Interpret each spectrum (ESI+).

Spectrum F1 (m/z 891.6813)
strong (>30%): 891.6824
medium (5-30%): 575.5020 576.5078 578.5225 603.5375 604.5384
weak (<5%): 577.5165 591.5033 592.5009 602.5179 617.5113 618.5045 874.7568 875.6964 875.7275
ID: Ion formula probably C55H96KO6+. Eluted at 10.1 min.
Peak assignments: 575.5020 C37H67O4+; 577.5165 C37H69O4+; 578.5225 C39H71K+•; 603.5375 C39H71O4+; 891.6824 C55H96KO6+ precursor

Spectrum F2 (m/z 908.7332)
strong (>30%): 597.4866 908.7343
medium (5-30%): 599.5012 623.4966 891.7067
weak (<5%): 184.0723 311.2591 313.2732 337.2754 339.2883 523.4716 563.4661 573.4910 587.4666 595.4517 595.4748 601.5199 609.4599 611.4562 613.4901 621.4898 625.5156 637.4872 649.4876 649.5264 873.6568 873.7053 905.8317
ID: Likely formula C57H94O7 ([M+NH4]+, ion C57H98NO7+). Likely class: Glycerolipids. Eluted at 9.5 min.
Peak assignments: 311.2591 C19H35O3+; 337.2754 C21H37O3+; 339.2883 C21H39O3+; 587.4666 C37H63O5+; 597.4866 C39H65O4+; 599.5012 C39H67O4+; 601.5199 C39H69O4+; 621.4898 C41H65O4+; 625.5156 C41H69O4+; 891.7067 C57H95O7+ (NH3 lost); 908.7343 C57H98NO7+ precursor

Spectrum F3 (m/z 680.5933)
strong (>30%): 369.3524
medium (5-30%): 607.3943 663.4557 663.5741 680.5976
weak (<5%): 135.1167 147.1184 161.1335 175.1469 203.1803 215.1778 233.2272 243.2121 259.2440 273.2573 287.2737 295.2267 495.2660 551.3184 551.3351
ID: Tentatively CCCc1oc(CCCCCCCCC(=O)OC2CCC3(C)C(=CCC4C3CCC3(C)C(C(C)CCCC(C)C)CCC43)C2)c(C)c1C or a related isomer (C45H74O3, [M+NH4]+). Likely class: Steroids and steroid derivatives. Eluted at 10.1 min.
Peak assignments: 295.2267 C18H31O3+; 369.3524 C27H45+; 663.5741 C45H75O3+ (NH3 lost); 680.5976 C45H78NO3+ precursor

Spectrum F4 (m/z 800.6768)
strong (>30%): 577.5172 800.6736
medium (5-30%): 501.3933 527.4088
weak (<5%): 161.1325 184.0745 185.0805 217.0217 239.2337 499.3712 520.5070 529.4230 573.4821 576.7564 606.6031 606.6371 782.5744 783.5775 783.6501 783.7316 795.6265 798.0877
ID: Ion formula probably C50H90NO6+. Eluted at 9.7 min.
Peak assignments: 161.1325 C12H17+; 184.0745 C12H10NO+; 501.3933 C32H53O4+; 527.4088 C34H55O4+; 577.5172 C37H69O4+; 800.6736 C50H90NO6+ precursor

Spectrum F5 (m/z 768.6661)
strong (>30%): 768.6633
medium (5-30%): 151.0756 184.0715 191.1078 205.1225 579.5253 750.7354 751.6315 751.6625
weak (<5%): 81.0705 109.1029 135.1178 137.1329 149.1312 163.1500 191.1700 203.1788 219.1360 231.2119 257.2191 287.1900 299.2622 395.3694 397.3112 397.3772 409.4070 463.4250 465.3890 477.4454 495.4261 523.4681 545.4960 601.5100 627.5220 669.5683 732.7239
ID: Ion formula probably C53H86NO2+. Eluted at 9.6 min.

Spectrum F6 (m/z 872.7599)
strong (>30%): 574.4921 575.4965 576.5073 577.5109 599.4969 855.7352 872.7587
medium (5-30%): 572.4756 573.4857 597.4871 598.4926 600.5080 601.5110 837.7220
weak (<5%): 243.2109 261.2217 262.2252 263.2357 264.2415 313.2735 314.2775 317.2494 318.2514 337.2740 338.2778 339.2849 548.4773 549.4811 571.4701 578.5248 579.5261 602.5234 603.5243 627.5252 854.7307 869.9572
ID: Composition C55H100NO6+; not identified further. Likely class: Glycerolipids. The selected precursor is its M+2 isotope peak. Eluted at 10.1 min.

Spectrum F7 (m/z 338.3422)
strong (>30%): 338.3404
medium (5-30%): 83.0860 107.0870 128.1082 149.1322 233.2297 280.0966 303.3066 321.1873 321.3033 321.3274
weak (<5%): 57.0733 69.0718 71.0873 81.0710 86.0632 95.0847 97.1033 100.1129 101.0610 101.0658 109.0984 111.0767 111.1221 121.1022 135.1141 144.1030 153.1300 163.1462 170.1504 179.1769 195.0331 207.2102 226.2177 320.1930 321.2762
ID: Tentatively the lipid FA 22:1 amide (C22H43NO, [M+H]+). Eluted at 9.6 min.

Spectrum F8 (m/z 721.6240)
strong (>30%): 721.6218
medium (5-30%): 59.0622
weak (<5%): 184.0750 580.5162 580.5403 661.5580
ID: Ion formula probably C47H81N2O3+. Another ion of the same compound would help confirm this. Eluted at 9.5 min.

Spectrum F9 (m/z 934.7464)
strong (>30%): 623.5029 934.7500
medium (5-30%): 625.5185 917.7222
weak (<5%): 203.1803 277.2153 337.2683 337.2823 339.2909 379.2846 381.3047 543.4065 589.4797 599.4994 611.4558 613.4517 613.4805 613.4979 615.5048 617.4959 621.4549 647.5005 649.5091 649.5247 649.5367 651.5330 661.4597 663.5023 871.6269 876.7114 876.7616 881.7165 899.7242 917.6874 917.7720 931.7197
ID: Likely formula C59H96O7 ([M+NH4]+, ion C59H100NO7+). Likely class: Glycerolipids. Eluted at 9.6 min.
Peak assignments: 339.2909 C21H39O3+; 599.4994 C39H67O4+; 613.4805 C39H65O5+; 613.4979 C43H65O2+; 623.5029 C41H67O4+; 625.5185 C41H69O4+; 647.5005 C43H67O4+; 917.7222 C59H97O7+ (NH3 lost); 934.7500 C59H100NO7+ precursor

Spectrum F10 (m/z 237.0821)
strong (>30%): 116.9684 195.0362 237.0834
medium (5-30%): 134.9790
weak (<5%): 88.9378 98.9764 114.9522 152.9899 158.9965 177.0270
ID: Reads as calcium adduct ion (CaC8H21O3S+). Eluted at 9.6 min.

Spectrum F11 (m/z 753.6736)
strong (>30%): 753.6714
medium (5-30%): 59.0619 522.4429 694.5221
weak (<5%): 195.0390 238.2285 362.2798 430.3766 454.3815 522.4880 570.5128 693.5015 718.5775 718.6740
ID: Ion formula probably C45H89N2O6+. Another ion of the same compound would help confirm this. Eluted at 9.6 min.

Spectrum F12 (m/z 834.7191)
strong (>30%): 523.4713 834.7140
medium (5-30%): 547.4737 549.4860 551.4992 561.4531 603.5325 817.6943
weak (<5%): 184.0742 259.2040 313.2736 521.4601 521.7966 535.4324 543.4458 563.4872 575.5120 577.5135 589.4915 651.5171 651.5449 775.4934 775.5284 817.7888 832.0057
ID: Likely formula C51H92O7 ([M+NH4]+, ion C51H96NO7+). Eluted at 9.7 min.
Peak assignments: 313.2736 C19H37O3+; 523.4713 C33H63O4+; 547.4737 C35H63O4+; 549.4860 C35H65O4+; 561.4531 C35H61O5+; 603.5325 C39H71O4+; 817.6943 C51H93O7+ (NH3 lost); 834.7140 C51H96NO7+ precursor

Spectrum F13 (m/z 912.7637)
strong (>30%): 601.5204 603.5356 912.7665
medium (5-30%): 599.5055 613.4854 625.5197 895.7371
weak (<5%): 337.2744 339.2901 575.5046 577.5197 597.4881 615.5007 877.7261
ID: Ion formula probably C57H102NO7+. Eluted at 9.9 min.
Peak assignments: 577.5197 C37H69O4+; 599.5055 C39H67O4+; 601.5204 C39H69O4+; 603.5356 C39H71O4+; 613.4854 C39H65O5+; 625.5197 C41H69O4+; 895.7371 C57H99O7+ (NH3 lost); 912.7665 C57H102NO7+ precursor

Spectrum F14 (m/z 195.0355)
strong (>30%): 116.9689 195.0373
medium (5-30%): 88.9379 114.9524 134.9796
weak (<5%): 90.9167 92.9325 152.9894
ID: Likely inorganic or metal-containing ion. Eluted at 9.6 min.

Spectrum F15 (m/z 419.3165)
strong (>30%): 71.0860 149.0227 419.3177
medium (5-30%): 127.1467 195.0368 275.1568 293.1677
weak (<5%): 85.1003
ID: Tentatively Diisononyl phthalate, CC(C)CCCCCCOC(=O)c1ccccc1C(=O)OCCCCCCC(C)C or a related isomer (C26H42O4, [M+H]+). Likely class: Benzene and substituted derivatives. This scan alone may not settle the call. Eluted at 9.8 min.
Peak assignments: 71.0860 C5H11+; 149.0227 C8H5O3+; 419.3177 C26H43O4+ precursor
Possible structures for C26H42O4 [M+H]+ (probability): Diisononyl phthalate, CC(C)CCCCCCOC(=O)c1ccccc1C(=O)OCCCCCCC(C)C, p=0.27; Octyl decyl phthalate, CCCCCCCCCCOC(=O)c1ccccc1C(=O)OCCCCCCCC, p=0.06; Dinonyl phthalate, CCCCCCCCCOC(=O)c1ccccc1C(=O)OCCCCCCCCC, p=0.06; 2-(15-methylheptadecoxycarbonyl)benzoic acid, CCC(C)CCCCCCCCCCCCCCOC(=O)c1ccccc1C(=O)O, p=0.04; 2-octadecoxycarbonylbenzoic acid, CCCCCCCCCCCCCCCCCCOC(=O)c1ccccc1C(=O)O, p=0.04; none of these, p=0.53

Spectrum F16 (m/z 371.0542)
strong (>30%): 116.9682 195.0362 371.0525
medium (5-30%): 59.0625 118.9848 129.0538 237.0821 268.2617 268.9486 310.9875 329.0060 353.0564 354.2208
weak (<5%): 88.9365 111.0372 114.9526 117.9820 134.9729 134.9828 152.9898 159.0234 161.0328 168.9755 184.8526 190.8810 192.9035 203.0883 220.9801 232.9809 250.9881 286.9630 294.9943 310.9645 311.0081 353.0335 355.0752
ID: Likely metal adduct ion. This scan alone may not settle the call. Eluted at 9.7 min.

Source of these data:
Sample origin: Homo sapiens
Method: positive mode
Material: serum
Time: baseline
Treatment: before aromatase inhibitor therapy
Clinical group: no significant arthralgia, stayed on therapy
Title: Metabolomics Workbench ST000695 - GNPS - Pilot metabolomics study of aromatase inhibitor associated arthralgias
